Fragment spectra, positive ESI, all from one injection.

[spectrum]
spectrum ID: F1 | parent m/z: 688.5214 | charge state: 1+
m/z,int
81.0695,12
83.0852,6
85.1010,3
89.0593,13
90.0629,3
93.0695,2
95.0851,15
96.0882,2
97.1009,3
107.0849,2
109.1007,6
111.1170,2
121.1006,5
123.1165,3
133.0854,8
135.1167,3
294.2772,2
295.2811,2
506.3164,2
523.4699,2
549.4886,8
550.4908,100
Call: Best ion formula, uncertain: C34H74NO12+. A better scan would help confirm this. RT = 11.9 min

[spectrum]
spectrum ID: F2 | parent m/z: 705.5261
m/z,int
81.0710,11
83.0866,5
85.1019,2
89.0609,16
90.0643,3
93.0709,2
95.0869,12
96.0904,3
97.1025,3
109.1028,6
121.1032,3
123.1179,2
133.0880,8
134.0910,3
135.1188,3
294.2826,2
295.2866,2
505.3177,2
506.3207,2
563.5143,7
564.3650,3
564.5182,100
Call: Best ion formula, uncertain: C38H75NO8P+. What was isolated is the M+1 isotope of that ion. RT = 11.9 min

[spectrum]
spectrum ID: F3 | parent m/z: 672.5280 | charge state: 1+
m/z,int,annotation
87.0446,10,C4H7O2+
89.0602,100,C4H9O2+
90.0635,14,
91.0642,3,
97.1013,2,
131.0710,3,
133.0868,56,
134.0903,12,
135.0913,3,
149.0611,2,
175.0992,1,
177.1138,10,
178.1158,2,
221.1404,3,
239.1507,2,
283.1774,3,
327.2054,1,
415.2581,2,
459.2841,7,
460.2888,9,
461.2903,10,
503.3083,3,
Call: Best ion formula, uncertain: C34H74NO11+. The call may need more than this one scan. Estimated probability 0.55. RT = 11.9 min.
Structure candidates for C34H70O11 [M+NH4]+, most likely first: CCCCCCCCCCCCCCOCCOCCOCCOCCOCCOCCOCCOCCOCCOCCO (0.22); other (0.78)

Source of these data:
Instrument: Orbitrap ID-X
Run details: method: Orbitrap ID-X LC-MS/MS; run type: blank
Study: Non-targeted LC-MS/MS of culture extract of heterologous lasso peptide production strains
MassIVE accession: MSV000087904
